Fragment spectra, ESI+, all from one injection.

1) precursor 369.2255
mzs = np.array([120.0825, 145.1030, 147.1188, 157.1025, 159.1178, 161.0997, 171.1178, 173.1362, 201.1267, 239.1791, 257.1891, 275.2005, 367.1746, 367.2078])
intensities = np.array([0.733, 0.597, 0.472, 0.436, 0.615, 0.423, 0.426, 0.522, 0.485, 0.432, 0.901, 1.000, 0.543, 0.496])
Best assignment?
By mass alone: 171.1178 C13H15+, 159.1178 C12H15+, 157.1025 C12H13+, 145.1030 C11H13+. No formula scored well. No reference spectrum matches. It comes off at 3.3 min.

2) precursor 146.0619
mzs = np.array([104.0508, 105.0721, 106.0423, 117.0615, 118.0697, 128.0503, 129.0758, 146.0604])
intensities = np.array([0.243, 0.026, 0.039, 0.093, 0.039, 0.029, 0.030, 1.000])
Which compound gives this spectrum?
Ion formula probably C9H8NO+. (p = 0.81). It comes off at 1.1 min.
Peak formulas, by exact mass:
104.0508: C7H6N+ (C2H2O lost)
106.0423: C7H6O+•
128.0503: C9H6N+ (H2O lost)
146.0604: C9H8NO+ (precursor)

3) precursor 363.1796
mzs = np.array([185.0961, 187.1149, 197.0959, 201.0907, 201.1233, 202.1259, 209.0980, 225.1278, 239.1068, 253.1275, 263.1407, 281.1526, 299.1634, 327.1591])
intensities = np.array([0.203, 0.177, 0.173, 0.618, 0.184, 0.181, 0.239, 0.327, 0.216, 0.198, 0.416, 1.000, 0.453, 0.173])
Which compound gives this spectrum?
Ion C20H27O6+, likely [M+H]+ of C20H26O6; structure open. It comes off at 3.0 min.

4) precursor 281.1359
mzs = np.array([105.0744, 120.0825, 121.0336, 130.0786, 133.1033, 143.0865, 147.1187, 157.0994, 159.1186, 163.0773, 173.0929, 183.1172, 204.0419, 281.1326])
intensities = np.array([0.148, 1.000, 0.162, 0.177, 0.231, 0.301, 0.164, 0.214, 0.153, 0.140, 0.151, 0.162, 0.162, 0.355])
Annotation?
By mass alone: 143.0865 C11H11+. No formula scored well. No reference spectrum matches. It comes off at 2.6 min.

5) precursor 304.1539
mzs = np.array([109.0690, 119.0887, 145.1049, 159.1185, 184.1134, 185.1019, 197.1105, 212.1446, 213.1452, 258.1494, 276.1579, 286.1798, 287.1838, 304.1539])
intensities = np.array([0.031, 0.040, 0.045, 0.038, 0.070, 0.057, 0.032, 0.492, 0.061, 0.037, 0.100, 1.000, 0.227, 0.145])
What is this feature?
Ion formula probably C17H22NO4+. Some main peaks are unassigned, so the spectrum may be mixed. It comes off at 3.2 min.

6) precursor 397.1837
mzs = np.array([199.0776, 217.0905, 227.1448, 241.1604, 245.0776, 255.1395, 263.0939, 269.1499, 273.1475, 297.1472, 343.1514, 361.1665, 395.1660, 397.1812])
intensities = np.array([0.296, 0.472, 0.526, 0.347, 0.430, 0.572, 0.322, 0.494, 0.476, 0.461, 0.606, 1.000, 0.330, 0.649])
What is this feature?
Losses from the precursor: 2 H2O to 361.1665. No formula scored well. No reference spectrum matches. It comes off at 2.7 min.

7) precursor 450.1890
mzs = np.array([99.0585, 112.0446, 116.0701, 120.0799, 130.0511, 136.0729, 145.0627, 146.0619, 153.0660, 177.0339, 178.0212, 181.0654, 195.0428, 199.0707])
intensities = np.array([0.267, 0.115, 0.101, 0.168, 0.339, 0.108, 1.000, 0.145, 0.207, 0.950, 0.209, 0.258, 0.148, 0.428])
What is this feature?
Ion C18H32N3O8S+, likely [M+H]+ of C18H31N3O8S; structure open. Class: Carboxylic acids and derivatives. (p = 0.92). It comes off at 2.9 min.
Peak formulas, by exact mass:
116.0701: C5H10NO2+
130.0511: C5H8NO3+
136.0729: C3H10N3O3+
146.0619: C9H8NO+
153.0660: C7H9N2O2+
178.0212: C8H6N2OS+•

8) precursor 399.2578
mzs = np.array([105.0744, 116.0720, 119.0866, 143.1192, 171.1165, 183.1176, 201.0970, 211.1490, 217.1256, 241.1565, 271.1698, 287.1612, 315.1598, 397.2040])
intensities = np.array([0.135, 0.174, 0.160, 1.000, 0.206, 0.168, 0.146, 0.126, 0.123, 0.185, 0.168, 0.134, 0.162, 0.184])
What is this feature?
Ion formula probably C19H35N4O5+. This scan alone may not settle the call. (p = 0.81). It comes off at 3.2 min.
Peak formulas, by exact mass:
116.0720: C5H10NO2+
119.0866: C9H11+
143.1192: C7H15N2O+
183.1176: C14H15+
211.1490: C16H19+ (C3H16N4O5 lost)
241.1565: C12H21N2O3+ (C7H14N2O2 lost)
287.1612: C13H23N2O5+ (C6H12N2 lost)

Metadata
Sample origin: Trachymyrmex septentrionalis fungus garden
Instrument: maXis
Treatment: untreated (dry)
Material: fungus garden
Time: day 4
Extract: dichloromethane:methanol 2:1
Study: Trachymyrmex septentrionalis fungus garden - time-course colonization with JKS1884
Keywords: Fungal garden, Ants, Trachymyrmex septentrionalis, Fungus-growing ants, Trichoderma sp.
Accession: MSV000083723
